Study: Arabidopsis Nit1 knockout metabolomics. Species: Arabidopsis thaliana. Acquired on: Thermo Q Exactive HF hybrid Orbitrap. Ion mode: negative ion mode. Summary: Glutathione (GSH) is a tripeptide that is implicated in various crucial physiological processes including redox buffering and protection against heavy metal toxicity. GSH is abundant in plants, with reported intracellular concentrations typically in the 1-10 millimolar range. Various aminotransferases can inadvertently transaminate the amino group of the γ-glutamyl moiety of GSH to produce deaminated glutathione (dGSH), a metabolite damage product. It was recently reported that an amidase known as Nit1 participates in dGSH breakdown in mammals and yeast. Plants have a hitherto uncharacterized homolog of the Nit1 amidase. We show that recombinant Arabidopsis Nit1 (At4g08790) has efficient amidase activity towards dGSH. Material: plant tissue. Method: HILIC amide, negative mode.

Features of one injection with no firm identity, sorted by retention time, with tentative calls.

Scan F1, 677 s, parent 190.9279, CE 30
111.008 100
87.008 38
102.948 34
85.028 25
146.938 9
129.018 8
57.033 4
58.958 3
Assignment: Likely inorganic or metal-containing ion. The spectrum may be mixed.

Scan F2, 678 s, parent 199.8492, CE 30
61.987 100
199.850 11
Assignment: Likely inorganic or metal-containing ion. A better scan would help confirm this.

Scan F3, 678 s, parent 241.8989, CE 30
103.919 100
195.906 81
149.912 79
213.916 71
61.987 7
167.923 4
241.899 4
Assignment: Likely inorganic or metal-containing ion.

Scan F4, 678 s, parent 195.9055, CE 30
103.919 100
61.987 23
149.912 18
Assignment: Likely inorganic or metal-containing ion.

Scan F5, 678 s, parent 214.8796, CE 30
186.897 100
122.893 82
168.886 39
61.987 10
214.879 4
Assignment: Likely inorganic or metal-containing ion.

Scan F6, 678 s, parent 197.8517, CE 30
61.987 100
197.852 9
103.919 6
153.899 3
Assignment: Likely inorganic or metal-containing ion.

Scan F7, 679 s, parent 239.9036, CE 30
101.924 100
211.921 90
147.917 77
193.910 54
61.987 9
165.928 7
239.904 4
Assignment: Likely inorganic or metal-containing ion.

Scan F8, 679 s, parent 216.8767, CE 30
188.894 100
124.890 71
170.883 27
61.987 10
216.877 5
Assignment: Likely inorganic or metal-containing ion.

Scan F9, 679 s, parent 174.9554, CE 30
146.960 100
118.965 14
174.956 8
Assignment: Likely inorganic or metal-containing ion. A better scan would help confirm this.

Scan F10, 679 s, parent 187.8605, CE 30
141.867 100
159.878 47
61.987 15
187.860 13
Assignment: Likely inorganic or metal-containing ion.

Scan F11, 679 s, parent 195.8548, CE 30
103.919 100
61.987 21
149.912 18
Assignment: Likely inorganic or metal-containing ion. The spectrum may be mixed.

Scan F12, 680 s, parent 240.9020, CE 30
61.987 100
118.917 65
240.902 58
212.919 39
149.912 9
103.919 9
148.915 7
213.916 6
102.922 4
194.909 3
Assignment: Likely inorganic or metal-containing ion.

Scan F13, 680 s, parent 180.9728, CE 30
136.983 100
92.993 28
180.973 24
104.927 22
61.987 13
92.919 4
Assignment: Likely inorganic or metal-containing ion.

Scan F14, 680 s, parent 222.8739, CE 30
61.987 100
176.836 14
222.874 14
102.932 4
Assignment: Likely inorganic or metal-containing ion.

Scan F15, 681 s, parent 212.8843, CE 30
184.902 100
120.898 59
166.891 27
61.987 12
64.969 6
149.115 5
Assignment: Likely inorganic or metal-containing ion.

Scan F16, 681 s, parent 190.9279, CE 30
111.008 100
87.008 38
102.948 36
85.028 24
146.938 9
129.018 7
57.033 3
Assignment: Likely inorganic or metal-containing ion. The spectrum may be mixed.
